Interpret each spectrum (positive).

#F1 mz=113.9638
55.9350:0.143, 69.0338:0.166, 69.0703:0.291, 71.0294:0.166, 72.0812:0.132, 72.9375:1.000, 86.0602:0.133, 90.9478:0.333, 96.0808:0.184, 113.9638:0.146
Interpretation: Reads as iron adduct ion (FeC2H4NO+). Retention 4 s.

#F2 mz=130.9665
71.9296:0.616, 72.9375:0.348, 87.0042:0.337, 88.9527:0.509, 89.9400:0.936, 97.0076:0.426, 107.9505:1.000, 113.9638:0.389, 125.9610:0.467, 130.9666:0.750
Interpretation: Reads as iron adduct ion (FeC2H5NO2+). Retention 4 s.

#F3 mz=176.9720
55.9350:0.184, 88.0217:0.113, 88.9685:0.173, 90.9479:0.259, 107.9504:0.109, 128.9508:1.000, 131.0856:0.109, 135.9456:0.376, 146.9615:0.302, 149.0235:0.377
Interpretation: Reads as iron adduct ion (FeC3H7NO4+). Retention 4 s.

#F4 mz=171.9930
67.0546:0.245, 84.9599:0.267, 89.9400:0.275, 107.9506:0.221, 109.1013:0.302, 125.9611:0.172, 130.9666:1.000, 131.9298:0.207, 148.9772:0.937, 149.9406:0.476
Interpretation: Reads as iron adduct ion (FeC4H8N2O2+). Retention 4 s.

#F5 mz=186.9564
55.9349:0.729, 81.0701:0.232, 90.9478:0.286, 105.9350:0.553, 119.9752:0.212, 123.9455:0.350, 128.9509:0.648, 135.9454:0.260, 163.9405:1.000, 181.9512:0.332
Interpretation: Likely inorganic or metal-containing ion. Retention 5 s.

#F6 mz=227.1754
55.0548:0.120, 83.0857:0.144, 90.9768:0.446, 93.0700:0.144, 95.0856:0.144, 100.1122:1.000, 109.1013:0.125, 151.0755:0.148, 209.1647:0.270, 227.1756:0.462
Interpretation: Ion formula probably C12H23N2O2+. Retention 6 s.
Peak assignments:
  m/z 55.0548 C4H7+
  m/z 83.0857 C6H11+
  m/z 93.0700 C7H9+
  m/z 95.0856 C7H11+
  m/z 100.1122 C6H14N+
  m/z 109.1013 C8H13+
  m/z 209.1647 C12H21N2O+
  m/z 227.1756 C12H23N2O2+ (precursor)
Chance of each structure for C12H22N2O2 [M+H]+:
  1,8-diazacyclotetradecane-2,7-dione, O=C1CCCCC(=O)NCCCCCCN1, p=17%
  3-(2-methylbutyl)-6-propan-2-ylpiperazine-2,5-dione, CCC(C)CC1NC(=O)C(C(C)C)NC1=O, p=4%
  3-pentyl-6-propan-2-ylpiperazine-2,5-dione, CCCCCC1NC(=O)C(C(C)C)NC1=O, p=4%
  not listed, p=75%

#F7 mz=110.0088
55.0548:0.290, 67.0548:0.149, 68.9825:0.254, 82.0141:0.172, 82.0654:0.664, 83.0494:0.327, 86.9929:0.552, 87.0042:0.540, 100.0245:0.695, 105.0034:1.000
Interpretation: Reads as magnesium adduct ion (MgC3H4NO2+). Retention 7 s.

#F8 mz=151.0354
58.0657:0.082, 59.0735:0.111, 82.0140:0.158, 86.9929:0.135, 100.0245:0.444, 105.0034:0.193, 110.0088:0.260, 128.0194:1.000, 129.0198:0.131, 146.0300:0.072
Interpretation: Reads as magnesium adduct ion (MgC5H7N2O2+). Retention 12 s.

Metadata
Instrument: Q Exactive
Sample: run type: blank; method: solvent blank
Tags: Human milk, Breastmilk
MassIVE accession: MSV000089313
